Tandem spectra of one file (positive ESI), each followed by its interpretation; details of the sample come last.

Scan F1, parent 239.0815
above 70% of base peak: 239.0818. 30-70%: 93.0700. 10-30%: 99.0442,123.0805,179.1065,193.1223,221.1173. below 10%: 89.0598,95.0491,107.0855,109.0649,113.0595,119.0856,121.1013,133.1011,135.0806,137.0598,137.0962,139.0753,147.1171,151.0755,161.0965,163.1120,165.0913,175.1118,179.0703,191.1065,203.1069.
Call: Small ions: 163.1120 C11H15O+, 151.0755 C9H11O2+, 147.1171 C11H15+, 137.0962 C9H13O+, 137.0598 C8H9O2+, 135.0806 C9H11O+, 133.1011 C10H13+, 121.1013 C9H13+, 119.0856 C9H11+, 113.0595 C6H9O2+, 109.0649 C7H9O+, 107.0855 C8H11+, 99.0442 C5H7O2+, 95.0491 C6H7O+, 93.0700 C7H9+. RT 6.3 min.

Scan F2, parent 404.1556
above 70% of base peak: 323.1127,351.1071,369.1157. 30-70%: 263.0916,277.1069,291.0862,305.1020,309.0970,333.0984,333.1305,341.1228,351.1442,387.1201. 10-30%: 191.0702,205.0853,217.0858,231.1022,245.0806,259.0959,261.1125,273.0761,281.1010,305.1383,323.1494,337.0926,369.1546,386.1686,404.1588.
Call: Likely formula C17H22O10 ([M+NH4]+, ion C17H26NO10+). RT 3.8 min.
Annotated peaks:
404.1588 C17H26NO10+ (precursor)
351.1071 C17H19O8+ (loss of 2 H2O + NH3)
341.1228 C16H21O8+ (loss of CH5NO2)
337.0926 C16H17O8+ (loss of CH9NO2)
323.1127 C16H19O7+ (loss of CH7NO3)
309.0970 C15H17O7+ (loss of C2H9NO3)
305.1020 C16H17O6+ (loss of CH9NO4)
291.0862 C15H15O6+
277.1069 C15H17O5+
273.0761 C15H13O5+
263.0916 C14H15O5+
261.1125 C15H17O4+
259.0959 C15H15O4+
245.0806 C14H13O4+
231.1022 C14H15O3+
217.0858 C13H13O3+
205.0853 C12H13O3+
191.0702 C11H11O3+

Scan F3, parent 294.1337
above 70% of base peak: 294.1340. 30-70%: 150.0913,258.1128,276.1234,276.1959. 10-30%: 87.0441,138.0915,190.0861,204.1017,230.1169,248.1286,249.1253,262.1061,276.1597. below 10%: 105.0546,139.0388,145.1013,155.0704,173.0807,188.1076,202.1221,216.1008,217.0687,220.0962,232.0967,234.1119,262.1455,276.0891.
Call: Likely formula C15H19NO5 ([M+H]+, ion C15H20NO5+). RT 5.0 min.
Annotated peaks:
294.1340 C15H20NO5+ (precursor)
276.1234 C15H18NO4+ (loss of H2O)
258.1128 C15H16NO3+ (loss of 2 H2O)
248.1286 C14H18NO3+ (loss of CH2O2)
234.1119 C13H16NO3+ (loss of C2H4O2)
232.0967 C13H14NO3+ (loss of C2H6O2)
230.1169 C14H16NO2+ (loss of CH2O2 + H2O)
220.0962 C12H14NO3+ (loss of C3H6O2)
204.1017 C12H14NO2+ (loss of C3H6O3)
202.1221 C13H16NO+ (loss of C2H4O4)
190.0861 C11H12NO2+
188.1076 C12H14NO+
173.0807 C8H13O4+
155.0704 C8H11O3+
150.0913 C9H12NO+
145.1013 C11H13+
139.0388 C7H7O3+
138.0915 C8H12NO+
105.0546 C4H9O3+
87.0441 C4H7O2+

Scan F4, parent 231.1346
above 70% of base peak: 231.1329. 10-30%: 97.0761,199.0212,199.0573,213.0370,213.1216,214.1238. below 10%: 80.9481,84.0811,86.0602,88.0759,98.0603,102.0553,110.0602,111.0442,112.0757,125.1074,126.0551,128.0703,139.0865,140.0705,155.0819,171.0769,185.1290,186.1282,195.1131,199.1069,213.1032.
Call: Neutral losses: 2 H2O to 195.1131, CH2O2 to 185.1290, C3H9NO2 to 140.0705. Small ions: 171.0769 C7H11N2O3+, 155.0819 C7H11N2O2+, 140.0705 C7H10NO2+, 139.0865 C7H11N2O+, 128.0703 C6H10NO2+, 126.0551 C6H8NO2+, 125.1074 C7H13N2+, 112.0757 C6H10NO+, 111.0442 C6H7O2+, 110.0602 C6H8NO+, 102.0553 C4H8NO2+, 98.0603 C5H8NO+, 97.0761 C5H9N2+, 88.0759 C4H10NO+, 86.0602 C4H8NO+, 84.0811 C5H10N+. RT 0.7 min.

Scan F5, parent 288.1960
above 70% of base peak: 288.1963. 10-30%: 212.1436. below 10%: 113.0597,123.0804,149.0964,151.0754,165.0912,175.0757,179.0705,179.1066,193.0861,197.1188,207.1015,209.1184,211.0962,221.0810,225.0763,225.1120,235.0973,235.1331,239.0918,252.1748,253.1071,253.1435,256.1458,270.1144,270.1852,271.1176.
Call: Ion formula C18H26NO2+; adduct and structure open. RT 5.3 min.

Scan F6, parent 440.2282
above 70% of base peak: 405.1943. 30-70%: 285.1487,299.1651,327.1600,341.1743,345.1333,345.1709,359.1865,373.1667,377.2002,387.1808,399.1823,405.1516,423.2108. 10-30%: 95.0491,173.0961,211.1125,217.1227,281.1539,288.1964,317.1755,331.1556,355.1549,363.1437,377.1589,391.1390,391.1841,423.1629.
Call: Ion formula C22H34NO8+; adduct and structure open. RT 7.0 min.
Annotated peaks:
387.1808 C22H27O6+ (loss of 2 H2O + NH3)
377.1589 C20H25O7+ (loss of C2H9NO)
363.1437 C19H23O7+ (loss of C3H11NO)
359.1865 C21H27O5+ (loss of CH7NO3)
355.1549 C21H23O5+ (loss of CH11NO3)
345.1709 C20H25O5+ (loss of C2H9NO3)
345.1333 C19H21O6+ (loss of C3H13NO2)
341.1743 C21H25O4+ (loss of CH9NO4)
327.1600 C20H23O4+
317.1755 C19H25O4+
299.1651 C19H23O3+
288.1964 C18H26NO2+
281.1539 C19H21O2+
217.1227 C14H17O2+
211.1125 C15H15O+
173.0961 C12H13O+
95.0491 C6H7O+

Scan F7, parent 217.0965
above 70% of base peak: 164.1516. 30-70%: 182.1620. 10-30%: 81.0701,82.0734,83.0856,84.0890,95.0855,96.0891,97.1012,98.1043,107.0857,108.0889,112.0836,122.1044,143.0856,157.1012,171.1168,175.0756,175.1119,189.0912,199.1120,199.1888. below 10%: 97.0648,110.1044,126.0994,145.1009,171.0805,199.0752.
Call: Ion formula C8H19NaO3P+; adduct and structure open. This ion alone may not settle the call. Some main peaks are unassigned, so the spectrum may be mixed. RT 6.8 min.

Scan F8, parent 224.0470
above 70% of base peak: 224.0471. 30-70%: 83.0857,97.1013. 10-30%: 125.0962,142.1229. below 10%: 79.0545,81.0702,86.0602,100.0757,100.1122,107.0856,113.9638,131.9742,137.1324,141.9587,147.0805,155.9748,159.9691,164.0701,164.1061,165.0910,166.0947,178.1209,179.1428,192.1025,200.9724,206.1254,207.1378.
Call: Small ions: 107.0856 C8H11+, 86.0602 C4H8NO+, 81.0702 C6H9+, 79.0545 C6H7+. RT 7.0 min.

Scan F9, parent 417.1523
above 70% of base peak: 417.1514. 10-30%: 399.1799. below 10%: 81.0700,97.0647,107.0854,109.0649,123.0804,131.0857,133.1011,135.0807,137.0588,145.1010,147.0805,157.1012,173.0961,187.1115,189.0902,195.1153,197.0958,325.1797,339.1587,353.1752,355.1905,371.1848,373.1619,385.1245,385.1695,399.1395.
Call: Ion formula probably C20H26NaO8+. RT 6.8 min.
Ranked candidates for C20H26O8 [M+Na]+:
Glaucarubolone, CC1=CC(=O)C(O)C2(C)C1CC1OC(=O)C(O)C3C(C)C(O)C4(O)OCC13C42: 0.12
other: 0.88
Annotated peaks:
417.1514 C20H26NaO8+ (precursor)
373.1619 C19H26NaO6+ (loss of CO2)
197.0958 C14H13O+
189.0902 C12H13O2+
187.1115 C13H15O+
173.0961 C12H13O+
157.1012 C12H13+
147.0805 C10H11O+
145.1010 C11H13+
137.0588 C8H9O2+
135.0807 C9H11O+
133.1011 C10H13+
131.0857 C10H11+
109.0649 C7H9O+
107.0854 C8H11+
97.0647 C6H9O+
81.0700 C6H9+

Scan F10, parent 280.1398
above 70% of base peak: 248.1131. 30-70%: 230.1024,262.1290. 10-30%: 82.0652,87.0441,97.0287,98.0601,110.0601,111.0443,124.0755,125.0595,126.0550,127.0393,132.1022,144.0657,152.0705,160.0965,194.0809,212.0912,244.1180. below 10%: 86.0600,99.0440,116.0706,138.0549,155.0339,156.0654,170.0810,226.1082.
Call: Likely formula C11H21NO7 ([M+H]+, ion C11H22NO7+). RT 0.9 min.
Annotated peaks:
262.1290 C11H20NO6+ (loss of H2O)
248.1131 C10H18NO6+ (loss of CH4O)
244.1180 C11H18NO5+ (loss of 2 H2O)
230.1024 C10H16NO5+ (loss of CH6O2)
226.1082 C11H16NO4+ (loss of 3 H2O)
212.0912 C10H14NO4+ (loss of CH8O3)
194.0809 C10H12NO3+ (loss of CH10O4)
170.0810 C8H12NO3+
160.0965 C7H14NO3+
152.0705 C8H10NO2+
144.0657 C6H10NO3+
138.0549 C7H8NO2+
132.1022 C6H14NO2+
127.0393 C6H7O3+
126.0550 C6H8NO2+
125.0595 C7H9O2+
124.0755 C7H10NO+
116.0706 C5H10NO2+
111.0443 C6H7O2+
110.0601 C6H8NO+
99.0440 C5H7O2+
98.0601 C5H8NO+
97.0287 C5H5O2+
87.0441 C4H7O2+
86.0600 C4H8NO+
82.0652 C5H8N+

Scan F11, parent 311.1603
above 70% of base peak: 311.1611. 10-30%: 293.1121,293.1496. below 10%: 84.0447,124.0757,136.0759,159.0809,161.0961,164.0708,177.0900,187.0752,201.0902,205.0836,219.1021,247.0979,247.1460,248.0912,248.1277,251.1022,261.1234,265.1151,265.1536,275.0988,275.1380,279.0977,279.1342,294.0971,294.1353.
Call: Ion formula probably C15H23N2O5+. RT 3.3 min.
Annotated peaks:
311.1611 C15H23N2O5+ (precursor)
293.1496 C15H21N2O4+ (loss of H2O)
279.1342 C14H19N2O4+ (loss of CH4O)
261.1234 C14H17N2O3+ (loss of CH6O2)
251.1022 C12H15N2O4+ (loss of C3H8O)
248.1277 C14H18NO3+ (loss of CH5NO2)
248.0912 C13H14NO4+ (loss of C2H9NO)
219.1021 C13H15O3+ (loss of C2H8N2O2)
201.0902 C13H13O2+
187.0752 C12H11O2+
164.0708 C9H10NO2+
161.0961 C11H13O+
159.0809 C11H11O+
136.0759 C8H10NO+
124.0757 C7H10NO+
84.0447 C4H6NO+

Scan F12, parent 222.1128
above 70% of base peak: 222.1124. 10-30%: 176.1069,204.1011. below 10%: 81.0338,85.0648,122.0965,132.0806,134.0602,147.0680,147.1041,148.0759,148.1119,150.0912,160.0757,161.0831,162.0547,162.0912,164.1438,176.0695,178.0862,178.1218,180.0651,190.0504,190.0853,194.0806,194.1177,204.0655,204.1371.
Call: Likely formula C12H15NO3 ([M+H]+, ion C12H16NO3+). RT 2.6 min.
Annotated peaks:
222.1124 C12H16NO3+ (precursor)
204.1011 C12H14NO2+ (loss of H2O)
194.1177 C11H16NO2+ (loss of CO)
194.0806 C10H12NO3+ (loss of C2H4)
180.0651 C9H10NO3+ (loss of C3H6)
178.1218 C11H16NO+ (loss of CO2)
178.0862 C10H12NO2+ (loss of C2H4O)
176.1069 C11H14NO+ (loss of CH2O2)
162.0912 C10H12NO+ (loss of C2H4O2)
162.0547 C9H8NO2+ (loss of C3H8O)
160.0757 C10H10NO+ (loss of C2H6O2)
150.0912 C9H12NO+ (loss of C3H4O2)
148.1119 C10H14N+ (loss of C2H2O3)
148.0759 C9H10NO+ (loss of C3H6O2)
134.0602 C8H8NO+ (loss of C4H8O2)
132.0806 C9H10N+ (loss of C3H6O3)
122.0965 C8H12N+
85.0648 C5H9O+
81.0338 C5H5O+

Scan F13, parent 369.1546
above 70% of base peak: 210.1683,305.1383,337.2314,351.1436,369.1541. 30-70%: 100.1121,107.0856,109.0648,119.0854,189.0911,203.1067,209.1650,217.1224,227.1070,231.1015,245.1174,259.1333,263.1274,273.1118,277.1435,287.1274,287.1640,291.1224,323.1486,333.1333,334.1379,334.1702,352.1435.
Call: Ion formula probably C18H25O8+. RT 5.8 min.
Annotated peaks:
369.1541 C18H25O8+ (precursor)
351.1436 C18H23O7+ (loss of H2O)
333.1333 C18H21O6+ (loss of 2 H2O)
323.1486 C17H23O6+ (loss of CH2O2)
305.1383 C17H21O5+ (loss of CH2O2 + H2O)
291.1224 C16H19O5+ (loss of C2H6O3)
287.1274 C17H19O4+ (loss of CH6O4)
277.1435 C16H21O4+ (loss of C2H4O4)
273.1118 C16H17O4+ (loss of C2H8O4)
263.1274 C15H19O4+
259.1333 C16H19O3+
245.1174 C15H17O3+
231.1015 C14H15O3+
227.1070 C15H15O2+
217.1224 C14H17O2+
203.1067 C13H15O2+
189.0911 C12H13O2+
119.0854 C9H11+
109.0648 C7H9O+
107.0856 C8H11+

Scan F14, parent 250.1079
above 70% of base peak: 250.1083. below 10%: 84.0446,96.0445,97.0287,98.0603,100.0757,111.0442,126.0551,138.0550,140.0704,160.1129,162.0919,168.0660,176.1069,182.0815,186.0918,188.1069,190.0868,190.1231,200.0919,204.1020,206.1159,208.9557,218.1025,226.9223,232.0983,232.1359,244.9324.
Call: Likely formula C13H15NO4 ([M+H]+, ion C13H16NO4+). RT 0.7 min.
Annotated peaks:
250.1083 C13H16NO4+ (precursor)
204.1020 C12H14NO2+ (loss of CH2O2)
200.0919 C9H14NO4+ (loss of C4H2)
190.0868 C11H12NO2+ (loss of C2H4O2)
188.1069 C12H14NO+ (loss of CH2O3)
186.0918 C12H12NO+ (loss of CH2O2 + H2O)
182.0815 C9H12NO3+ (loss of C4H4O)
176.1069 C11H14NO+ (loss of C2H2O3)
168.0660 C8H10NO3+ (loss of C5H6O)
162.0919 C10H12NO+ (loss of C3H4O3)
160.1129 C11H14N+ (loss of C2H2O4)
140.0704 C7H10NO2+
138.0550 C7H8NO2+
126.0551 C6H8NO2+
111.0442 C6H7O2+
100.0757 C5H10NO+
98.0603 C5H8NO+
97.0287 C5H5O2+
96.0445 C5H6NO+
84.0446 C4H6NO+

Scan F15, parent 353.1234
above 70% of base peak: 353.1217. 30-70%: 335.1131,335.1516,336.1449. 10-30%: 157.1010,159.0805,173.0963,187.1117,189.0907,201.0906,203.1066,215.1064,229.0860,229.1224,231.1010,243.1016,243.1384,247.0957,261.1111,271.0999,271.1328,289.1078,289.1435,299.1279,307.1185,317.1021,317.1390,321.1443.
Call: Likely formula C17H20O8 ([M+H]+, ion C17H21O8+). RT 4.6 min.
Annotated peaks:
353.1217 C17H21O8+ (precursor)
335.1131 C17H19O7+ (loss of H2O)
317.1021 C17H17O6+ (loss of 2 H2O)
307.1185 C16H19O6+ (loss of CH2O2)
289.1078 C16H17O5+ (loss of CH2O2 + H2O)
247.0957 C14H15O4+
243.1016 C15H15O3+
231.1010 C14H15O3+
229.1224 C15H17O2+
229.0860 C14H13O3+
215.1064 C14H15O2+
203.1066 C13H15O2+
201.0906 C13H13O2+
189.0907 C12H13O2+
187.1117 C13H15O+
173.0963 C12H13O+
159.0805 C11H11O+
157.1010 C12H13+

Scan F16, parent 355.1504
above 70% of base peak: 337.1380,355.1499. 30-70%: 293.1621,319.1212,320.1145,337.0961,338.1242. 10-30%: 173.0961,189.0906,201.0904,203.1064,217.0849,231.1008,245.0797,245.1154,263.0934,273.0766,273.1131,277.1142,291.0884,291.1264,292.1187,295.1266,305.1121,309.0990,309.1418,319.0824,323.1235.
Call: Ion formula C16H23N2O7+; adduct and structure open. This ion alone may not settle the call. RT 3.1 min.

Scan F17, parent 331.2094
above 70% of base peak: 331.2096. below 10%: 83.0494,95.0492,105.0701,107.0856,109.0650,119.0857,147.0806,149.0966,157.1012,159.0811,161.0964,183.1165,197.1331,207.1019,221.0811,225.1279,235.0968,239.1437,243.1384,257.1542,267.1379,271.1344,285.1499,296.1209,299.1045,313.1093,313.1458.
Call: Ion formula probably C15H32NaO6+. This ion alone may not settle the call. RT 5.6 min.

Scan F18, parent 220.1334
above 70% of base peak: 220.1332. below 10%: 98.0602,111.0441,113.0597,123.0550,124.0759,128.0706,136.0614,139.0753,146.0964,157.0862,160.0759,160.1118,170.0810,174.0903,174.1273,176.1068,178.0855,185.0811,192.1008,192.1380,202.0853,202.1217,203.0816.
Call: Ion formula C13H18NO2+; adduct and structure open. This scan alone may not settle the call. RT 2.3 min.

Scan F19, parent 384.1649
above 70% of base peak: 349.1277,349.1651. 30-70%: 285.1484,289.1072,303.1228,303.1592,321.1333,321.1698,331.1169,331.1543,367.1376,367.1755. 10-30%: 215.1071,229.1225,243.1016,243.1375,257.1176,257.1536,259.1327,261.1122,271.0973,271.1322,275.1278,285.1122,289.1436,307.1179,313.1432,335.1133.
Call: Likely formula C18H22O8 ([M+NH4]+, ion C18H26NO8+). RT 5.5 min.
Annotated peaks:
349.1277 C18H21O7+ (loss of H2O + NH3)
335.1133 C17H19O7+ (loss of CH7NO)
331.1169 C18H19O6+ (loss of 2 H2O + NH3)
321.1333 C17H21O6+ (loss of CH5NO2)
307.1179 C16H19O6+ (loss of C2H7NO2)
303.1228 C17H19O5+ (loss of CH7NO3)
289.1436 C17H21O4+ (loss of CH5NO4)
289.1072 C16H17O5+ (loss of C2H9NO3)
285.1122 C17H17O4+ (loss of CH9NO4)
275.1278 C16H19O4+
271.1322 C17H19O3+
271.0973 C16H15O4+
261.1122 C15H17O4+
259.1327 C16H19O3+
257.1536 C17H21O2+
257.1176 C16H17O3+
243.1375 C16H19O2+
243.1016 C15H15O3+
229.1225 C15H17O2+
215.1071 C14H15O2+

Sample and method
Source given for the study: environmental samples
Instrument: Q Exactive
Preparation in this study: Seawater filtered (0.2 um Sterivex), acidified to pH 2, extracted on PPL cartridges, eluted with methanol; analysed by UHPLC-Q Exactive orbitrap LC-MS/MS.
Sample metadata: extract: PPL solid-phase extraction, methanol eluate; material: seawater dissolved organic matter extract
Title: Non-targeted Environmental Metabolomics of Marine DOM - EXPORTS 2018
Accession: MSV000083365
